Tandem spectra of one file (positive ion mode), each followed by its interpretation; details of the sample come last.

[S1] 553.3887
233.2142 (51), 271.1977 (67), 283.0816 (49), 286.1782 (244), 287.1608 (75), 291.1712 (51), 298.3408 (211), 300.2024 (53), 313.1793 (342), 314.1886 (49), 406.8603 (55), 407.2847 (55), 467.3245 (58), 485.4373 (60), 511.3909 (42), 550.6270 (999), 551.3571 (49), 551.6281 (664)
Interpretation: Ion formula probably C30H58NaO5S+. Some main peaks are unassigned, so the spectrum may be mixed. Retention 7.8 min.

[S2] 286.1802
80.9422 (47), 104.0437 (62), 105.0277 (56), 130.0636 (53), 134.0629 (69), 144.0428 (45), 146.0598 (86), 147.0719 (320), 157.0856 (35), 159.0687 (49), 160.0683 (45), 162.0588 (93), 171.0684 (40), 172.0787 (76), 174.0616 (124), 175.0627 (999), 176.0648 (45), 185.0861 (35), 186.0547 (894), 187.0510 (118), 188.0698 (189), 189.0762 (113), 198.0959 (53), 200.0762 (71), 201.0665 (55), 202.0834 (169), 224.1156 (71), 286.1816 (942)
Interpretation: Likely calcium adduct ion: CaC15H29NNa+. Retention 7.8 min.

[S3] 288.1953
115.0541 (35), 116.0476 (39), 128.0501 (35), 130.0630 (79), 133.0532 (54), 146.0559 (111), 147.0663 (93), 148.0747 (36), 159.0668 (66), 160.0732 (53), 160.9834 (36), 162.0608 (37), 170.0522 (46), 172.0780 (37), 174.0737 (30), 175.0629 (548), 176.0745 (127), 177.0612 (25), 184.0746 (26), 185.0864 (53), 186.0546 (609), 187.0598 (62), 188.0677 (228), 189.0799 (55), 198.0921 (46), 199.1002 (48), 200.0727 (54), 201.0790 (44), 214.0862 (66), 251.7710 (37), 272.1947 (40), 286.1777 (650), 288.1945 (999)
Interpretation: Ion formula C18H26NO2+; adduct and structure open. Retention 8.0 min.

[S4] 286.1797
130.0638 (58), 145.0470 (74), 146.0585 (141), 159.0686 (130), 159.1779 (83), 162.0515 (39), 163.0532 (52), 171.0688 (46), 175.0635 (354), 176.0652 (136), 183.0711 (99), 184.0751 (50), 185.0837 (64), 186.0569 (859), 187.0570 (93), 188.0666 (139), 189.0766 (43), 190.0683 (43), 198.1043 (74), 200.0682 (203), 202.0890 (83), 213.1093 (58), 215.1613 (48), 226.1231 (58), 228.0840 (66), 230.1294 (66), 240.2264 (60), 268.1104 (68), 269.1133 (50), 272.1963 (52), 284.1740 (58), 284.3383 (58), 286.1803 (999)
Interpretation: C18H24NO2+; most likely C18H23NO2 as [M+H]+. No structure assigned. Class: Quinolines and derivatives. Retention 8.1 min.
Ranked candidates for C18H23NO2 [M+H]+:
- 1-hydroxy-2-(non-1-en-1-yl)quinolin-4-one, CCCCCCCC=Cc1cc(=O)c2ccccc2n1O: 31%
- CCCCCCCC=Cc1[nH]c2ccccc2c(=O)c1O (in silico): 12%
- none of these: 57%
Peaks:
- 130.0638 C9H8N+
- 146.0585 C9H8NO+
- 186.0569 C11H8NO2+
- 200.0682 C12H10NO2+
- 226.1231 C15H16NO+

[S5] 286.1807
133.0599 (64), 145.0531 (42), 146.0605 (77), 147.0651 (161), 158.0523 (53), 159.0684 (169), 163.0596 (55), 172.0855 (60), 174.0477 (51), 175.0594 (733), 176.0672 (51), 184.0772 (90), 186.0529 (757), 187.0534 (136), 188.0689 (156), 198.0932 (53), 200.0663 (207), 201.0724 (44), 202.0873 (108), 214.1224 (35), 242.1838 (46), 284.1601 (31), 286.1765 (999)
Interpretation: Likely calcium adduct ion: CaC15H29NNa+. Retention 8.3 min.

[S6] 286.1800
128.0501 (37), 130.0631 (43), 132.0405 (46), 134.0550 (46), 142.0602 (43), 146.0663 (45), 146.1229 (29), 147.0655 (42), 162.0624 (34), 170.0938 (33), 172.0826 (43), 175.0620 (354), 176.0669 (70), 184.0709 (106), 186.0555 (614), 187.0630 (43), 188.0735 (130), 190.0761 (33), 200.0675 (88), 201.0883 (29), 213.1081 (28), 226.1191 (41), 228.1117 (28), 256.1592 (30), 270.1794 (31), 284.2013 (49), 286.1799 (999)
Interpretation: Ion formula probably C18H24NO2+. Retention 8.3 min.
Ranked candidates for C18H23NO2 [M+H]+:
- 1-hydroxy-2-(non-1-en-1-yl)quinolin-4-one, CCCCCCCC=Cc1cc(=O)c2ccccc2n1O: 38%
- 2-octan-3-ylquinoline-4-carboxylic acid, CCCCCC(CC)c1cc(C(=O)O)c2ccccc2n1: 3%
- none of these: 59%
Peaks:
- 128.0501 C9H6N+
- 186.0555 C11H8NO2+
- 286.1799 C18H24NO2+ precursor

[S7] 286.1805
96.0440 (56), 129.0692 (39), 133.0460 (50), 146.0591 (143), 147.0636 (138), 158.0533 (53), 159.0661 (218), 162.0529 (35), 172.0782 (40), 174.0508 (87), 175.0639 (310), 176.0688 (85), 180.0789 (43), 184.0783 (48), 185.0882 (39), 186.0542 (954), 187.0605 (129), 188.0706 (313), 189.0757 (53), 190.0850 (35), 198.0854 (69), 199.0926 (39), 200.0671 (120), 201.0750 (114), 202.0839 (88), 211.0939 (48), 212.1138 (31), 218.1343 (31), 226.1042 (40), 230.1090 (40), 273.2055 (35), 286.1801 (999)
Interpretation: Likely calcium adduct ion: CaC15H29NNa+. Retention 8.4 min.

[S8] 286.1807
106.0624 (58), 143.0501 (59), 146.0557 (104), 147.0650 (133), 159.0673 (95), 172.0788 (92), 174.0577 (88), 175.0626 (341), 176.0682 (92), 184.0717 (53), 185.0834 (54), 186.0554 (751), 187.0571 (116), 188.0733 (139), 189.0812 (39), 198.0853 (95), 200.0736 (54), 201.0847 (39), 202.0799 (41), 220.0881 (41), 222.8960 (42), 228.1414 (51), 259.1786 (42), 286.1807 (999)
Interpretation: Likely calcium adduct ion: CaC15H29NNa+. Retention 8.5 min.

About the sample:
Organism or sample type: Pseudomonas aeruginosa
MS platform: microTOF LC
Preparation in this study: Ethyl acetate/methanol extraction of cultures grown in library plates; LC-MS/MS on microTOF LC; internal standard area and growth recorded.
Strain: PA14
Extract: ethyl acetate/methanol
Genotype: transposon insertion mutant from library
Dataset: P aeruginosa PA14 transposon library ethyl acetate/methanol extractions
